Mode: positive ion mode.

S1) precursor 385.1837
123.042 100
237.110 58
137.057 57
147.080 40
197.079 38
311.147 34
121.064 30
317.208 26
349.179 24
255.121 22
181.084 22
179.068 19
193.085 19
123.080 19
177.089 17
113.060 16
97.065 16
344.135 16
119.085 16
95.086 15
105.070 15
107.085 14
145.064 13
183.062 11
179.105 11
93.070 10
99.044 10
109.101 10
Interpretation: Fragments with one fitting formula: 145.064 C10H9O+, 121.064 C8H9O+, 119.085 C9H11+, 113.060 C6H9O2+, 109.101 C8H13+, 107.085 C8H11+, 105.070 C8H9+, 99.044 C5H7O2+, 97.065 C6H9O+, 95.086 C7H11+, 93.070 C7H9+. Tentative formulas, best first: C17H30NaO8+ (83% of fragment height). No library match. RT 10.1 min.

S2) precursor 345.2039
345.204 100 precursor
123.042 15 C5H8NaO2+
197.078 10 C8H14NaO4+
137.057 8 C6H10NaO2+
271.114 7
97.065 4 C6H9O+
95.086 4 C7H11+
161.096 4 C11H13O+
99.044 3 C5H7O2+
109.101 3 C8H13+
155.107 3 C9H15O2+
313.180 3
123.080 2
109.065 2 C7H9O+
107.085 2 C8H11+
81.070 2 C6H9+
179.068 2 C8H12NaO3+
111.081 2 C7H11O+
121.101 2 C9H13+
327.197 2
317.053 2
93.070 2 C7H9+
113.060 2 C6H9O2+
91.054 2 C7H7+
101.060 2 C5H9O2+
119.086 2 C9H11+
193.083 2 C9H14NaO3+
125.096 1 C8H13O+
Interpretation: Ion C19H30NaO4+, likely [M+Na]+ of C19H30O4; structure open. Another ion of the same compound would help confirm this. Estimated probability 0.81. RT 10.1 min.

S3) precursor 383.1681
123.042 100 C5H8NaO2+
137.057 74 C6H10NaO2+
121.062 54 C6H10NaO+
237.110 29 C11H18NaO4+
383.171 28 precursor
253.104 28 C11H18NaO5+
109.101 27 C8H13+
179.068 25 C8H12NaO3+
123.080 22
295.152 20 C14H24NaO5+
135.078 17 C7H12NaO+
121.101 17 C9H13+
95.085 16 C7H11+
195.100 15
97.065 15 C6H9O+
164.081 13
151.073 13 C7H12NaO2+
107.085 13 C8H11+
181.084 13 C8H14NaO3+
209.078 12 C9H14NaO4+
137.096 12 C9H13O+
193.083 12 C9H14NaO3+
211.094 12 C9H16NaO4+
347.257 11
109.065 10 C7H9O+
197.078 10 C8H14NaO4+
111.081 10 C7H11O+
235.131 10 C12H20NaO3+
Interpretation: Ion C17H28NaO8+, likely [M+Na]+ of C17H28O8; structure open. Estimated probability 0.80. RT 10.1 min.

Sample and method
Source given for the study: environmental samples
Acquired on: Q Exactive
Study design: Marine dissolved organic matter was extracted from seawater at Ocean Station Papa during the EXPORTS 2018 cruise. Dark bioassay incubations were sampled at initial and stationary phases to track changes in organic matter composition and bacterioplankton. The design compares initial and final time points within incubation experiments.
This injection: material: seawater dissolved organic matter extract; extract: PPL solid-phase extraction, methanol eluate; setting: dark incubation experiment
Dataset: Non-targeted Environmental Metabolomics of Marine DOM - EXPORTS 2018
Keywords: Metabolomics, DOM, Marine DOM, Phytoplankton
